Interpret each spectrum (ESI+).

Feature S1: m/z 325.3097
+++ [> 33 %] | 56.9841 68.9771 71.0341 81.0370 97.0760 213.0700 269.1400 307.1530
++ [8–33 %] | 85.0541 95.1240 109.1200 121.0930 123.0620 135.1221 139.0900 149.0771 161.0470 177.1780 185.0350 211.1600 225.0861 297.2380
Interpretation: Unknown. It comes off at 19.2 min.

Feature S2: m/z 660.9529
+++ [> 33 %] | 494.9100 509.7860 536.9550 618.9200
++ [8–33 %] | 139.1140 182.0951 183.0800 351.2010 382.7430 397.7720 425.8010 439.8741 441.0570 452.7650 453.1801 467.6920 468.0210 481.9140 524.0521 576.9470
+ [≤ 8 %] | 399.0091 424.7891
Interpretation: Likely inorganic or metal-containing ion. It comes off at 19.2 min.

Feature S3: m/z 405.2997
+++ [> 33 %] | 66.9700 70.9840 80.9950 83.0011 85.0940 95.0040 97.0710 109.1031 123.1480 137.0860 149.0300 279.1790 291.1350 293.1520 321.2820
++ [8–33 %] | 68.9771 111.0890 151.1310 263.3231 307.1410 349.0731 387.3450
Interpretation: Ion formula C25H41O4+; adduct and structure open. This scan alone may not settle the call. It comes off at 19.3 min.

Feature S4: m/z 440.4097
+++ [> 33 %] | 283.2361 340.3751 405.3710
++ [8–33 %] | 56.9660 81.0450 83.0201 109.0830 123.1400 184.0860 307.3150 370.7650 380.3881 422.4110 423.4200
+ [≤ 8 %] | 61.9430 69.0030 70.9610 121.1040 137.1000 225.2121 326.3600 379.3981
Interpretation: Tentative composition C27H54NO3+. It comes off at 19.3 min.

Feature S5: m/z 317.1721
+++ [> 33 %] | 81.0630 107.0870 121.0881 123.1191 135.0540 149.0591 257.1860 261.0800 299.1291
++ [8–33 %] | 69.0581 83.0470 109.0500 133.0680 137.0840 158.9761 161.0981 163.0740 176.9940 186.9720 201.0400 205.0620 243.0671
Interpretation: Tentative composition C17H26NaO4+. It comes off at 19.3 min.

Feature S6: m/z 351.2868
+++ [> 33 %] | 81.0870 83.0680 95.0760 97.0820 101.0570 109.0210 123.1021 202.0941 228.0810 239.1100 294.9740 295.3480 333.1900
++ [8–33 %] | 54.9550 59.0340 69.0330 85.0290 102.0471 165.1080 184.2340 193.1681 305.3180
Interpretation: Unassigned. It comes off at 19.3 min.

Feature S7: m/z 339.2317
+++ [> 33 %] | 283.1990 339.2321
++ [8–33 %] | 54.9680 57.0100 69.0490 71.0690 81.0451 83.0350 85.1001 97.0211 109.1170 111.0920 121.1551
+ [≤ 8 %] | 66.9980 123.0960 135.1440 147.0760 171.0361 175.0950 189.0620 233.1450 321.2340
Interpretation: Unassigned. It comes off at 19.3 min.

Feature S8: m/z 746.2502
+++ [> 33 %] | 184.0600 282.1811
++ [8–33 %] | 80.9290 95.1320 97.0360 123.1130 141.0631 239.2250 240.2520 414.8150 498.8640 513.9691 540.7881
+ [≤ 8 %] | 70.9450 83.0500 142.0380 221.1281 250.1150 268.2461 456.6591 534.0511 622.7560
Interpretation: Tentative composition C32H44NO19+. It comes off at 19.2 min.
Peaks:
  m/z 282.1811 C16H26O4+•
  m/z 184.0600 C8H10NO4+

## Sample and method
Organism or sample type: Homo sapiens
MS platform: Orbitrap Eclipse
Method: MS/MS in quadrupole linear ion trap
Material: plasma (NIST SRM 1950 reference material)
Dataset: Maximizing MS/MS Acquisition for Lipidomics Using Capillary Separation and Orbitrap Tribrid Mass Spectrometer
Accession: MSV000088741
